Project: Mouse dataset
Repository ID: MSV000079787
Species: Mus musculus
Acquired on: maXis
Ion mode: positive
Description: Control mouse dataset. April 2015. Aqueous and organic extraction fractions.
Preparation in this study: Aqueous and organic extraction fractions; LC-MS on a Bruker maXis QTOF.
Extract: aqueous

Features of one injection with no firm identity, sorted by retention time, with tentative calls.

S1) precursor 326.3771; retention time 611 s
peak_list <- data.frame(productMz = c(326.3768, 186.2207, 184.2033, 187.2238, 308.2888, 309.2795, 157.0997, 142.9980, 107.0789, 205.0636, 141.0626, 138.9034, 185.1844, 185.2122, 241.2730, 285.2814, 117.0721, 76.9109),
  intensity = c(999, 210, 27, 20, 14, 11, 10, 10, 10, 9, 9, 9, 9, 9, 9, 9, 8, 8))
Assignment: Tentatively Didecyl-dimethylammonium, CCCCCCCCCC[N+](C)(C)CCCCCCCCCC or a related isomer (C22H48N, [M]+).
Assigned peaks: 326.3768 precursor; 186.2207 C12H28N+ loss of C10H20
Chance of each structure for C22H48N [M]+: Didecyl-dimethylammonium, CCCCCCCCCC[N+](C)(C)CCCCCCCCCC 0.58; not listed 0.42

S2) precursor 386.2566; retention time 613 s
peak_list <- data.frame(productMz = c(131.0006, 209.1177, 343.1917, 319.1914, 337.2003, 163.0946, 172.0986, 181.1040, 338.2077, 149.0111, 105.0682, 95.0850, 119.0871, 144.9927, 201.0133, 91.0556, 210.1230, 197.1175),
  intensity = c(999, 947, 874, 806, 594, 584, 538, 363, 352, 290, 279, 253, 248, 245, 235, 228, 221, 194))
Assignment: Low-mass fragments fit 95.0850 C7H11+.

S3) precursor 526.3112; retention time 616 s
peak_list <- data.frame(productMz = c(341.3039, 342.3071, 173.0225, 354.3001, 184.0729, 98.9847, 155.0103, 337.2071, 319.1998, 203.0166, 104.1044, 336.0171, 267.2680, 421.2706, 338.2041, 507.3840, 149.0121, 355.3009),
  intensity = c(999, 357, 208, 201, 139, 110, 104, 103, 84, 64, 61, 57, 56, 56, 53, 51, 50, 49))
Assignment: Probably LPS 18:0, C24H48NO9P, as [M+H]+.
Assigned peaks: 421.2706 C21H42O6P+ loss of C3H7NO3; 354.3001 C21H40NO3+ loss of C3H9O6P; 341.3039 C21H41O3+ loss of C3H8NO6P; 267.2680 C18H35O+; 184.0729 C5H15NO4P+; 155.0103 C3H8O5P+; 98.9847 H4O4P+

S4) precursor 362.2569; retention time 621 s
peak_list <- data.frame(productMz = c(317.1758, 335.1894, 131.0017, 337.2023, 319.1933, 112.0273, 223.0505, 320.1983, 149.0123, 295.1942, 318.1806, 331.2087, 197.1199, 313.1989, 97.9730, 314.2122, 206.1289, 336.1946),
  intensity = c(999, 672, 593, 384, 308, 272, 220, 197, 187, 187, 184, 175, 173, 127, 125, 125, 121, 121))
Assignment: Unassigned.

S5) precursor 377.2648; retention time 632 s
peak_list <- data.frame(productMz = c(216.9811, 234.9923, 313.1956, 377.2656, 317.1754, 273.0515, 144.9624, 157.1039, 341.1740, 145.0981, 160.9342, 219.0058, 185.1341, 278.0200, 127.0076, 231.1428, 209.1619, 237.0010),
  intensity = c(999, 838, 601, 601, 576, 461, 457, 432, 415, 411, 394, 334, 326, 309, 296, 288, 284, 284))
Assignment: Ion formula probably C21H38NaO4+. This ion alone may not settle the call. Much of the strong signal is not assigned to this ion.

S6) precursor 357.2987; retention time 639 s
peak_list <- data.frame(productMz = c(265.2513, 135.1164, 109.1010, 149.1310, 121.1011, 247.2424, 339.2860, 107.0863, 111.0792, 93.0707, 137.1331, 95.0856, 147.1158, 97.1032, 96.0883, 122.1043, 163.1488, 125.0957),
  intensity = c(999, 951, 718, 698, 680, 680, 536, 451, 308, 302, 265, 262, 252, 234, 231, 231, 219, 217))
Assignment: Composition C21H41O4+; not identified further. This scan alone may not settle the call.
Assigned peaks: 265.2513 C18H33O+ loss of C3H8O3; 149.1310 C11H17+; 147.1158 C11H15+; 135.1164 C10H15+; 125.0957 C8H13O+; 121.1011 C9H13+; 111.0792 C7H11O+; 109.1010 C8H13+; 95.0856 C7H11+

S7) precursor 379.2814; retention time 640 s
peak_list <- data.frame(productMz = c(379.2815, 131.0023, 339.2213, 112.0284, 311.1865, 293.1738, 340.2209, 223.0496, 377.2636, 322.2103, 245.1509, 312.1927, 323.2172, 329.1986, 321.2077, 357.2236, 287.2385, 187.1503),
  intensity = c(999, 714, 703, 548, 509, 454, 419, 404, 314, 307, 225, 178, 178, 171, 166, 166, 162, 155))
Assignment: Ion formula probably C23H39O4+. This scan alone may not settle the call. Much of the strong signal is not assigned to this ion.

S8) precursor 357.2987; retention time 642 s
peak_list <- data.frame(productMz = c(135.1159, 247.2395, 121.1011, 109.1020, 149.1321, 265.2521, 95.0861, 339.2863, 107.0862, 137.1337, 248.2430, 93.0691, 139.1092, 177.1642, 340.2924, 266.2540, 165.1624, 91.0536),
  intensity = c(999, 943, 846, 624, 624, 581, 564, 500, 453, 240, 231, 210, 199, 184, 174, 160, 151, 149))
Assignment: Composition C21H41O4+; not identified further. This scan alone may not settle the call.

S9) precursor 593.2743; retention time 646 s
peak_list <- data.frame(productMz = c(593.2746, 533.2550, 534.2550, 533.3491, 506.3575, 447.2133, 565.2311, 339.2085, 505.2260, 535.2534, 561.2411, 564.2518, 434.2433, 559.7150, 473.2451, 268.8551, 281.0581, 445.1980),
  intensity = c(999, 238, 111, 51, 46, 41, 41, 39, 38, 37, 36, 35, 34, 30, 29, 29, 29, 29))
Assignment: Ion formula probably C35H37N4O5+. This scan alone may not settle the call.

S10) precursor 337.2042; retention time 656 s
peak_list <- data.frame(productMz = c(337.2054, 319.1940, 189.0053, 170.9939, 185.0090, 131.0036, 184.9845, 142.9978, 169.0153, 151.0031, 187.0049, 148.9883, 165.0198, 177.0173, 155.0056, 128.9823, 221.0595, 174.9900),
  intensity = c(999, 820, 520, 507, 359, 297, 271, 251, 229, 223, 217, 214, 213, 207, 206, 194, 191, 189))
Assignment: Neutral losses: H2O to 319.1940.

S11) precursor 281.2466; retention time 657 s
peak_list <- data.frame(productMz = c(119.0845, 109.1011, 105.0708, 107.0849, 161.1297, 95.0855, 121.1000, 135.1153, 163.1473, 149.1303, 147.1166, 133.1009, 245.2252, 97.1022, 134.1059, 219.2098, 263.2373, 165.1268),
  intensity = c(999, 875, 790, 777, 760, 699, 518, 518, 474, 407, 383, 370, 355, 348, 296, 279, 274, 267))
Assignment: A weak lead: FA 18:2, C18H32O2, [M+H]+.
Assigned peaks: 245.2252 C18H29+ loss of 2 H2O; 219.2098 C16H27+ loss of C2H6O2; 165.1268 C11H17O+ loss of C7H16O; 163.1473 C12H19+ loss of C6H14O2; 147.1166 C11H15+ loss of C7H18O2; 135.1153 C10H15+ loss of C8H18O2; 133.1009 C10H13+ loss of C8H20O2; 121.1000 C9H13+ loss of C9H20O2; 119.0845 C9H11+ loss of C9H22O2; 109.1011 C8H13+ loss of C10H20O2; 107.0849 C8H11+ loss of C10H22O2; 95.0855 C7H11+ loss of C11H22O2

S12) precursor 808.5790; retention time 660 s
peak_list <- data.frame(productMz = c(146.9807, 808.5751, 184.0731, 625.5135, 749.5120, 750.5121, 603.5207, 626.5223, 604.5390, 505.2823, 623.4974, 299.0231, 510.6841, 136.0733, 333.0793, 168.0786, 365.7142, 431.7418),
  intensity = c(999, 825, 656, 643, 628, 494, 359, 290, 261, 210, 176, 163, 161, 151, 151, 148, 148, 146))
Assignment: Ion formula probably C44H84NNaO8P+.
Assigned peaks: 808.5751 precursor; 750.5121 C41H76NaO8P+•; 168.0786 C5H15NO3P+; 146.9807 C2H5NaO4P+; 136.0733 C6H11NNaO+

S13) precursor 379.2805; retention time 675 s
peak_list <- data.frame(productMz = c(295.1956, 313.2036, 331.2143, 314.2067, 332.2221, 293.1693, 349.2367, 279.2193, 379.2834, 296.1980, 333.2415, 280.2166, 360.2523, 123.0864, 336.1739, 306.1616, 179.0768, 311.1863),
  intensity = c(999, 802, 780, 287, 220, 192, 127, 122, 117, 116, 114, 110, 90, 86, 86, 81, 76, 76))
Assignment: Composition C21H40NaO4+; not identified further. This ion alone may not settle the call. Much of the strong signal is not assigned to this ion.

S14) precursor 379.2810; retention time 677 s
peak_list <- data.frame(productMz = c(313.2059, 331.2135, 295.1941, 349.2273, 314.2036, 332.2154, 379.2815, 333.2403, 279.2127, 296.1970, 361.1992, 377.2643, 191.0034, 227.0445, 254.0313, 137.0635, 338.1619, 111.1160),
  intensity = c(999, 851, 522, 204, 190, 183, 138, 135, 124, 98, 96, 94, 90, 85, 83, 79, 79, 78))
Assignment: Composition C21H40NaO4+; not identified further. This ion alone may not settle the call. Much of the strong signal is not assigned to this ion.

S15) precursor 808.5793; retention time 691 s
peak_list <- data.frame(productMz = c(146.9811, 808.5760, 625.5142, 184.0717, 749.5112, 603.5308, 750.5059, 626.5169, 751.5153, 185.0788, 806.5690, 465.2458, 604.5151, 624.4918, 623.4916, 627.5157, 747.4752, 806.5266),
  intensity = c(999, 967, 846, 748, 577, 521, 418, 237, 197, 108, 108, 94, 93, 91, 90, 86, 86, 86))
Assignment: C44H84NNaO8P+; most likely C44H84NO8P as [M+Na]+. No structure assigned. This scan alone may not settle the call.
Assigned peaks: 146.9811 C2H5NaO4P+

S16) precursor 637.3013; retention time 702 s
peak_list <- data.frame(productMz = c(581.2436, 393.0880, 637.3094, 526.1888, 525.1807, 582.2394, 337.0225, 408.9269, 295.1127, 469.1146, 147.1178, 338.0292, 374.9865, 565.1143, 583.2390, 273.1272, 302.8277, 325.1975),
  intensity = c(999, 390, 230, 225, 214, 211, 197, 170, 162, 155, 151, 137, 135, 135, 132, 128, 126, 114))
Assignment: Ion formula probably C23H46N6NaO13+. This scan alone may not settle the call.

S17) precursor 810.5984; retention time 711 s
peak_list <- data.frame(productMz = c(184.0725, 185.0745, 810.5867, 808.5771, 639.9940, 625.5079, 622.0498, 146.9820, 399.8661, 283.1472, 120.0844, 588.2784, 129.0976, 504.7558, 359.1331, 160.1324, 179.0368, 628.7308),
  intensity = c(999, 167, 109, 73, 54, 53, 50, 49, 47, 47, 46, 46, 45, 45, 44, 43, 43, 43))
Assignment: Probably PC 38:4, C46H84NO8P, as [M+H]+.
Assigned peaks: 283.1472 C22H19+; 184.0725 C5H15NO4P+; 160.1324 C8H18NO2+

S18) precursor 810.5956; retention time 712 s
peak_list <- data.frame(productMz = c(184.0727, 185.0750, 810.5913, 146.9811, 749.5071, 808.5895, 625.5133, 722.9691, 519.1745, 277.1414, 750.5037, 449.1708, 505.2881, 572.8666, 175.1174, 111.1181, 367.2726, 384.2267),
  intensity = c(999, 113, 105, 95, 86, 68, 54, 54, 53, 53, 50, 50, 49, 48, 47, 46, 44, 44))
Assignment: C46H85NO8P+; most likely C46H84NO8P as [M+H]+. No structure assigned.
Assigned peaks: 625.5133 C34H74O7P+ loss of C12H11NO; 384.2267 C20H35NO4P+; 277.1414 C16H21O4+; 184.0727 C5H15NO4P+

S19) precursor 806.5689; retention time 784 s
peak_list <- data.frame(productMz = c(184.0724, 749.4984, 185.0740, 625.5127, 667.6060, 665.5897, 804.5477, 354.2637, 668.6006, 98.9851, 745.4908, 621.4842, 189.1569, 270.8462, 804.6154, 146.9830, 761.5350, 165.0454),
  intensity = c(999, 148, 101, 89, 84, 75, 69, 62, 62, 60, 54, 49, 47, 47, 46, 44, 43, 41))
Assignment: C46H81NO8P+; most likely C46H80NO8P as [M+H]+. No structure assigned.
Assigned peaks: 749.4984 C42H72NO8P+•; 625.5127 C34H74O7P+ loss of C12H7NO; 354.2637 C20H36NO4+; 184.0724 C5H15NO4P+; 146.9830 C4H4O4P+

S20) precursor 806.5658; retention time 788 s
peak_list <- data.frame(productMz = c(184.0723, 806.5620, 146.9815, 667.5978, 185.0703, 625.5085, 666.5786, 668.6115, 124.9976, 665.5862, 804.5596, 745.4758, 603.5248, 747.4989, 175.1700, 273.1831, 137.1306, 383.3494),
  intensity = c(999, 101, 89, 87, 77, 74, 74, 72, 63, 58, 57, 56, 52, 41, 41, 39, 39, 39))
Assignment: Probably PC 38:6, C46H80NO8P, as [M+H]+.
Assigned peaks: 667.5978 C45H79O3+ loss of CH2NO5P; 666.5786 C44H76NO3+ loss of C2H5O5P; 665.5862 C45H77O3+ loss of CH4NO5P; 184.0723 C5H15NO4P+

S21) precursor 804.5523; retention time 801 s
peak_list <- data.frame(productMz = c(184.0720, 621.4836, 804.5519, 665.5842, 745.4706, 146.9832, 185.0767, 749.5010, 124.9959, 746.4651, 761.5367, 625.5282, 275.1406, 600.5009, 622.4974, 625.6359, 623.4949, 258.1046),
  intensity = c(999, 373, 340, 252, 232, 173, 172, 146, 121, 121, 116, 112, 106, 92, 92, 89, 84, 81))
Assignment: C46H79NO8P+; most likely C46H78NO8P as [M+H]+. No structure assigned. Likely class: Glycerophospholipids.
Assigned peaks: 804.5519 precursor; 665.5842 C45H77O3+ loss of CH2NO5P; 625.5282 C38H74O4P+ loss of C8H5NO4; 622.4974 C44H64NO+ loss of C2H15O7P; 184.0720 C5H15NO4P+; 146.9832 C4H4O4P+

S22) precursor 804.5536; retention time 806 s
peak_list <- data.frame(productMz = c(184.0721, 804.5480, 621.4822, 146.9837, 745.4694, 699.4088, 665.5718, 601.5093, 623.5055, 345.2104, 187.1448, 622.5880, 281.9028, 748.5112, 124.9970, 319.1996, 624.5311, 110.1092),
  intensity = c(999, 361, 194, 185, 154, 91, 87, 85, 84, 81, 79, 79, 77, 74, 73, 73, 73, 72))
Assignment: Probably PC 38:7, C46H78NO8P, as [M+H]+.
Assigned peaks: 804.5480 precursor; 622.5880 C43H76NO+ loss of C3H3O7P; 621.4822 C34H70O7P+ loss of C12H9NO; 184.0721 C5H15NO4P+; 146.9837 C4H4O4P+

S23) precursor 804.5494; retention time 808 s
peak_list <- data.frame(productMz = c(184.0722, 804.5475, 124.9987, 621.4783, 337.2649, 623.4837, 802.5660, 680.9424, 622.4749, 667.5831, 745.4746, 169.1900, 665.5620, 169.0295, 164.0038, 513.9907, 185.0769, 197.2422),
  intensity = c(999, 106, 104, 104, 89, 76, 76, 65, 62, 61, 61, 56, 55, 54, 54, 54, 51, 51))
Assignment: Probably PC 38:7, C46H78NO8P, as [M+H]+.
Assigned peaks: 804.5475 precursor; 745.4746 C43H70O8P+ loss of C3H9N; 184.0722 C5H15NO4P+; 124.9987 C2H6O4P+

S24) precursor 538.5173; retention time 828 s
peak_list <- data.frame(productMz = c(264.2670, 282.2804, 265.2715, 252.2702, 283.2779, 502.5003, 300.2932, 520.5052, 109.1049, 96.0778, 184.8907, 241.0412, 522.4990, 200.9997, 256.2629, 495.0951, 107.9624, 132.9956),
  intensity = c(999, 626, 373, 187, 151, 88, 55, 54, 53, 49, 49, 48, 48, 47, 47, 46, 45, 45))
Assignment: Ion formula probably C34H68NO3+. This ion alone may not settle the call.

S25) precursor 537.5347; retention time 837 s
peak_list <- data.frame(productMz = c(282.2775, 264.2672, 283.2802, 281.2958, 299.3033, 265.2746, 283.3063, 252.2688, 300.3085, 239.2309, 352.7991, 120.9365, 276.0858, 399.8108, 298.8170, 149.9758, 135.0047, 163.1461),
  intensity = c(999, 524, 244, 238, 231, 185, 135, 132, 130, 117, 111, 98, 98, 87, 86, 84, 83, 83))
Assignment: Ion formula probably C34H69N2O2+.
Assigned peaks: 299.3033 C18H39N2O+; 282.2775 C18H36NO+; 264.2672 C18H34N+
Chance of each structure for C34H68N2O2 [M+H]+: N-[2-(hexadecanoylamino)ethyl]hexadecanamide, CCCCCCCCCCCCCCCC(=O)NCCNC(=O)CCCCCCCCCCCCCCC 0.23; 2-hexyl-N-[2-(2-hexyldecanoylamino)ethyl]decanamide, CCCCCCCCC(CCCCCC)C(=O)NCCNC(=O)C(CCCCCC)CCCCCCCC 0.03; not listed 0.74

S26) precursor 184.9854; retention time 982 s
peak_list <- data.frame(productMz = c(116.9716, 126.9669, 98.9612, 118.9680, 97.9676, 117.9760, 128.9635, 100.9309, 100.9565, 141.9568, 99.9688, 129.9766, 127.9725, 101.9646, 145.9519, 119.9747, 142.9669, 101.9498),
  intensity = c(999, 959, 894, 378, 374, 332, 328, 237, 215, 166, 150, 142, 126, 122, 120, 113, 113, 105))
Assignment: Reads as inorganic or metal-containing ion.
